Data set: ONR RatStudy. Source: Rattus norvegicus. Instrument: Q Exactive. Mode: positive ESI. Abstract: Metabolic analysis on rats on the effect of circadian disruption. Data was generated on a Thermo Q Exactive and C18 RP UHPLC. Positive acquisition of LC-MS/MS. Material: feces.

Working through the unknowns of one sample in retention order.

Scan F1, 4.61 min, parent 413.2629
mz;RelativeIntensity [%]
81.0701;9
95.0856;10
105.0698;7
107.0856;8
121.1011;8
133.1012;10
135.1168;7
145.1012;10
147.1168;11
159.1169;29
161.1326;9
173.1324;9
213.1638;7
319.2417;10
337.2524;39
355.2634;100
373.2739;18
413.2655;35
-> [M+Na]+ of C24H38O4; a weak lead is 7alpha-hydroxy-3-oxo-5beta-cholan-24-oate, CC(CCC(=O)O)C1CCC2C3C(O)CC4CC(=O)CCC4(C)C3CCC12C or something close to it. Class: Steroids and steroid derivatives. This ion alone may not settle the call. Confidence 0.60.

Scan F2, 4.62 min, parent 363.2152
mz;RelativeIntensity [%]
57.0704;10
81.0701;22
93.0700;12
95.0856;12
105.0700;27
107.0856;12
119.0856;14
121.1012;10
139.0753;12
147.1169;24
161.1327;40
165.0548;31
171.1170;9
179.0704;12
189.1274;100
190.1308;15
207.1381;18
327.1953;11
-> Neutral losses: 2 H2O to 327.1953. Likely formula C21H30O5 ([M+H]+, ion C21H31O5+). Confidence 0.81.

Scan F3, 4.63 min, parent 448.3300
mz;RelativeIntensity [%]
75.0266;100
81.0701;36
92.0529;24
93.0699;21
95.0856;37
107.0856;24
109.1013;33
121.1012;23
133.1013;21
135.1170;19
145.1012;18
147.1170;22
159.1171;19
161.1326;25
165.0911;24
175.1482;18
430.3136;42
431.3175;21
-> By mass alone: 161.1326 C12H17+, 109.1013 C8H13+, 107.0856 C8H11+, 95.0856 C7H11+, 81.0701 C6H9+.

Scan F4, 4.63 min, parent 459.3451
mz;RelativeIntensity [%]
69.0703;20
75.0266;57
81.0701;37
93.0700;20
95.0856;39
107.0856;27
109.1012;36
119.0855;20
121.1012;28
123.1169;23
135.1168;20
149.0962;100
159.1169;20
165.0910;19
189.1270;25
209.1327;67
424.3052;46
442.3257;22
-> Ion formula probably C29H47O4+. A better scan would help confirm this. Confidence 0.86.

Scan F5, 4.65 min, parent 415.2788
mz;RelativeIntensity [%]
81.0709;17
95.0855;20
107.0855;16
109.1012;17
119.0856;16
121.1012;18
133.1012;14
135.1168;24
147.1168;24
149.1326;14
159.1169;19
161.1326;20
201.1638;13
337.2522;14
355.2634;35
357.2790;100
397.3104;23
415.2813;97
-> [M+Na]+ of C24H40O4; probably ChenoDeoxyCholic acid, CC(CCC(=O)O)C1CCC2C3C(O)CC4CC(O)CCC4(C)C3CCC12C or a near isomer. Class: Steroids and steroid derivatives. A better scan would help confirm this. Confidence 0.76.
Chance of each structure for C24H40O4 [M+Na]+: 0.27 Deoxycholic acid, CC(CCC(=O)O)C1CCC2C3CCC4CC(O)CCC4(C)C3CC(O)C12C | 0.06 CC(CCC(=O)O)C1CCC2C3CCC4CC(O)CCC4(C)C3C(O)CC12C | 0.05 ChenoDeoxyCholic acid, CC(CCC(=O)O)C1CCC2C3C(O)CC4CC(O)CCC4(C)C3CCC12C | 0.62 something else

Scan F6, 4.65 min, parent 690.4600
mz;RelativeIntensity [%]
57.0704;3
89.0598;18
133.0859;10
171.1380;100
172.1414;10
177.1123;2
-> [M+NH4]+ of C32H64O14, probably CCCCCCCC(=O)OCCOCCOCCOCCOCCOCCOCCOCCOCCOCCOCCOCCO. Class: Fatty Acyls. Confidence 0.77.
Chance of each structure for C32H64O14 [M+NH4]+: 0.77 CCCCCCCC(=O)OCCOCCOCCOCCOCCOCCOCCOCCOCCOCCOCCOCCO | 0.23 something else

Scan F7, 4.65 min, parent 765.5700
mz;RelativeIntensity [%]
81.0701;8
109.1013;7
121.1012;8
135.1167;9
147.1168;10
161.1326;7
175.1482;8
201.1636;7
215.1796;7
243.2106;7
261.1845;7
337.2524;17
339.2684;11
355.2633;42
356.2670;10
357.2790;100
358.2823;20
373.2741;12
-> Ion formula probably C48H77O7+. Confidence 0.76.

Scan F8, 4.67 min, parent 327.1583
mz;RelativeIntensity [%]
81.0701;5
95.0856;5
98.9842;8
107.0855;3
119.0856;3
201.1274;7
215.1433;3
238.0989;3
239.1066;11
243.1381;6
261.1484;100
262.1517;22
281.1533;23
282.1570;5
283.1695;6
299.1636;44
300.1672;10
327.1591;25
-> Neutral losses: CO to 299.1636, CH2O2 to 281.1533. Ion formula probably C20H23O4+. Confidence 0.70.

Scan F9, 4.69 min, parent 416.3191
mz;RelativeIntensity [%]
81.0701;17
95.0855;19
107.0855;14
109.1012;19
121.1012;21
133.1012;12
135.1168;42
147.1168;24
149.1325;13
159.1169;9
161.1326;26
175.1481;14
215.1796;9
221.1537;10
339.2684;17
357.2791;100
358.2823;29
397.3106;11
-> By mass alone: 161.1326 C12H17+, 147.1168 C11H15+, 135.1168 C10H15+, 109.1012 C8H13+, 95.0855 C7H11+.

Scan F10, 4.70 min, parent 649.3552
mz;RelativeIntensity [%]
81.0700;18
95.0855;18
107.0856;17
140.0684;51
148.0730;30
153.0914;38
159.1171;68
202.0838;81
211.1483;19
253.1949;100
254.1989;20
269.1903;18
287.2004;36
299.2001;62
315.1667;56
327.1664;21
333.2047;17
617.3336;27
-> Ion formula probably C34H50N4NaO7+. Confidence 0.50.

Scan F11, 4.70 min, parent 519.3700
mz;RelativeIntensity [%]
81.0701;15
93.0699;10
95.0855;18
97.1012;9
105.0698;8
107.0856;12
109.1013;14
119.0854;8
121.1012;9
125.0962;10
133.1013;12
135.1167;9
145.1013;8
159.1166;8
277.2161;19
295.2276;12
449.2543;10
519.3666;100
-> Ion formula probably C31H51O6+. A better scan would help confirm this. Confidence 0.78.

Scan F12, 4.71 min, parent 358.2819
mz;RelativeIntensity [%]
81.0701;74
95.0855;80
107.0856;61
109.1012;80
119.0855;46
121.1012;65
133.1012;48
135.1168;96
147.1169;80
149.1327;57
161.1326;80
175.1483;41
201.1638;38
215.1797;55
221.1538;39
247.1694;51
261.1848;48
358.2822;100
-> By mass alone: 161.1326 C12H17+, 147.1169 C11H15+, 135.1168 C10H15+, 109.1012 C8H13+, 95.0855 C7H11+.

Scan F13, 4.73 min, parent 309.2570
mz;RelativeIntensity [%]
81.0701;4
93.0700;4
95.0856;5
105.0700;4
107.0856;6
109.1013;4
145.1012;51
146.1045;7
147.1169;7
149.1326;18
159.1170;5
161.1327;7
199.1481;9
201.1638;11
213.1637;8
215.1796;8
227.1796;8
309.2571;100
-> Ion formula probably C23H33+. May be an in-source fragment. Confidence 0.87.

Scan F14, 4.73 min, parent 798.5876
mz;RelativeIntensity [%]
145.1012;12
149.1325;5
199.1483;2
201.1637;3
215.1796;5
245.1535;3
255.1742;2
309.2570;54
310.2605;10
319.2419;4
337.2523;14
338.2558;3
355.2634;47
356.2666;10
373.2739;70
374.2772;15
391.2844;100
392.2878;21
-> [2M+NH4]+ of C24H38O4; probably 12-Ketolithocholic acid, CC(CCC(=O)O)C1CCC2C3CCC4CC(O)CCC4(C)C3CC(=O)C12C or a near isomer. Class: Steroids and steroid derivatives. This ion alone may not settle the call. Confidence 0.77.

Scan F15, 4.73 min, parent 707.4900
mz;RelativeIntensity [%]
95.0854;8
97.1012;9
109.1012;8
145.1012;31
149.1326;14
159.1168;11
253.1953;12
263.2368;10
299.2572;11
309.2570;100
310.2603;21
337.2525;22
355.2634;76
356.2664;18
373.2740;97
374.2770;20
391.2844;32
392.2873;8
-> By mass alone: 159.1168 C12H15+, 149.1326 C11H17+, 145.1012 C11H13+, 97.1012 C7H13+, 95.0854 C7H11+.

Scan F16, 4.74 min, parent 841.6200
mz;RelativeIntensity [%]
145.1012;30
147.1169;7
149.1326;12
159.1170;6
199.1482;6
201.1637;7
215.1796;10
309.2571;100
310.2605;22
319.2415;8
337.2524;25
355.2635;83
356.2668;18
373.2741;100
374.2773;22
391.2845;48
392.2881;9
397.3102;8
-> By mass alone: 159.1170 C12H15+, 149.1326 C11H17+, 147.1169 C11H15+, 145.1012 C11H13+.

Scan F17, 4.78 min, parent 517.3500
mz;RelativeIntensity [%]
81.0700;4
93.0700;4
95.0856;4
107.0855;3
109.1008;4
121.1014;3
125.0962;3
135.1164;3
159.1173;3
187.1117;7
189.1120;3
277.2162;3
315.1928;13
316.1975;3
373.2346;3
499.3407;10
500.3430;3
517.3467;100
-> Neutral losses: H2O to 499.3407. Likely formula C29H50O6 ([M+Na]+, ion C29H50NaO6+). A better scan would help confirm this. Confidence 0.75.
Chance of each structure for C29H50O6 [M+Na]+: 0.08 28-homobrassinolide, CCC(C(C)C)C(O)C(O)C(C)C1CCC2C3COC(=O)C4CC(O)C(O)CC4(C)C3CCC12C | 0.03 CC(C(O)C(O)C(C)C(C)(C)C)C1CCC2C3COC(=O)C4CC(O)C(O)CC4(C)C3CCC12C | 0.89 something else

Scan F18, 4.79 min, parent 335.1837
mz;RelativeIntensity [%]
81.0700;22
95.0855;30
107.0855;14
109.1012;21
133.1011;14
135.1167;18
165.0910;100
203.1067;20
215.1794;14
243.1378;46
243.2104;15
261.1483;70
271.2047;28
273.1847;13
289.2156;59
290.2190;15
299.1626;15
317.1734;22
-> Neutral losses: H2O to 317.1734, 2 H2O to 299.1626. Likely formula C19H26O5 ([M+H]+, ion C19H27O5+). Confidence 0.87.
Chance of each structure for C19H26O5 [M+H]+: 0.14 Cc1c(C)c2c(c(C)c1O)CCC(C)(CCC(=O)C(C)C(=O)O)O2 (in silico) | 0.05 C=C(CC(=O)Oc1c(C)c(C)c2c(c1C)CCC(C)(CC)O2)OO | 0.81 something else

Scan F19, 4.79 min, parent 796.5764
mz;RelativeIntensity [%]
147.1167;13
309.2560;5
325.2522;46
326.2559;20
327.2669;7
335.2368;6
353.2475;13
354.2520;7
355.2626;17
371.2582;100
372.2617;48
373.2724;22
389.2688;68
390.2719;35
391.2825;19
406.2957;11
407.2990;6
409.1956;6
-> Ion formula probably C48H78NO8+. Confidence 0.61.
Chance of each structure for C48H74O8 [M+NH4]+: 0.13 CC(CCC(=O)O)C1CCC2C3CCC4CC(OC(=O)CCC(C)C5CCC6C7C(O)CC8CC(O)CCC8(C)C7CC(=O)C56C)CCC4(C)C3CC(=O)C12C (in silico) | 0.87 something else

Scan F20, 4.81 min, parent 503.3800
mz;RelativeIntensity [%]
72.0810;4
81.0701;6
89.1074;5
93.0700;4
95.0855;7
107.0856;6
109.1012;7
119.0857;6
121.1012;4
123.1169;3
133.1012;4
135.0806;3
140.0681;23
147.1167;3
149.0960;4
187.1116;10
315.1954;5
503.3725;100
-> By mass alone: 119.0857 C9H11+, 109.1012 C8H13+, 107.0856 C8H11+, 95.0855 C7H11+, 81.0701 C6H9+.

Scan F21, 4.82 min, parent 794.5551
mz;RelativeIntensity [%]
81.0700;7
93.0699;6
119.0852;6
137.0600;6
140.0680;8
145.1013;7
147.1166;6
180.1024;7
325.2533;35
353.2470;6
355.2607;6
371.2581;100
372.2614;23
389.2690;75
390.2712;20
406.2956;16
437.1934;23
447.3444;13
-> Likely formula C24H36O4 ([2M+NH4]+, ion C48H76NO8+). Class: Steroids and steroid derivatives. This ion alone may not settle the call. Confidence 0.83.

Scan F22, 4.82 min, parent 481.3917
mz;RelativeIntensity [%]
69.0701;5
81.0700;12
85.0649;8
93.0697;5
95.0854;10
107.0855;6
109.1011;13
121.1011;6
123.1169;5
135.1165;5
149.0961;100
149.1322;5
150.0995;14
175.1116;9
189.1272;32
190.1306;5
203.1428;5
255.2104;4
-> By mass alone: 149.1322 C11H17+, 109.1011 C8H13+, 107.0855 C8H11+, 95.0854 C7H11+, 81.0700 C6H9+. Ranked ion formulas (unconfirmed): C29H53O5+ (87% of fragment height).

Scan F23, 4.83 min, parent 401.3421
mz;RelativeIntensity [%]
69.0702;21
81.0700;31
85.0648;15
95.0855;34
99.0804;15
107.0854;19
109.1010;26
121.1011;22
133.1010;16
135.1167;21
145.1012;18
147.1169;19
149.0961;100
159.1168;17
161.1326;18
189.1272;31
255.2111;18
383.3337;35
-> Neutral losses: H2O to 383.3337. Likely formula C27H44O2 ([M+H]+, ion C27H45O2+). A better scan would help confirm this. Confidence 0.79.
Chance of each structure for C27H44O2 [M+H]+: 0.30 Calcidiol, C=C1CCC(O)CC1=CC=C1CCCC2(C)C1CCC2C(C)CCCC(C)(C)O | 0.09 cholesta-5,7-dien-3beta,25-diol, CC(CCCC(C)(C)O)C1CCC2C3=CC=C4CC(O)CCC4(C)C3CCC21C | 0.09 cholesta-5,7-dien-3beta,24S-diol, CC(C)C(O)CCC(C)C1CCC2C3=CC=C4CC(O)CCC4(C)C3CCC21C | 0.04 25-epoxycholesterol, CC(CCC1OC1(C)C)C1CCC2C3CC=C4CC(O)CCC4(C)C3CCC12C | 0.04 CC(CCCC1(C)CO1)C1CCC2C3CC=C4CC(O)CCC4(C)C3CCC12C | 0.44 something else

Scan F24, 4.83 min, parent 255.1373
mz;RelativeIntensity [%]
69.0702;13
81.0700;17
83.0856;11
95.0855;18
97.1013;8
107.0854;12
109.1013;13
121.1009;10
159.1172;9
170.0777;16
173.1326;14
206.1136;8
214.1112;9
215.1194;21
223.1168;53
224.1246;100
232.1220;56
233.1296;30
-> By mass alone: 173.1326 C13H17+, 109.1013 C8H13+, 95.0855 C7H11+, 81.0700 C6H9+, 69.0702 C5H9+.

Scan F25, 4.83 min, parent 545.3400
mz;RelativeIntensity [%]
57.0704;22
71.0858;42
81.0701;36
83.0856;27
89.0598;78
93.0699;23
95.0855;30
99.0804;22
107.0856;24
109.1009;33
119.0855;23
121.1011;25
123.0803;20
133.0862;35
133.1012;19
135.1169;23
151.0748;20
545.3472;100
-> By mass alone: 109.1009 C8H13+, 95.0855 C7H11+, 89.0598 C4H9O2+, 81.0701 C6H9+, 71.0858 C5H11+. Ranked ion formulas (unconfirmed): C27H49N2O9+ (100% of fragment height).
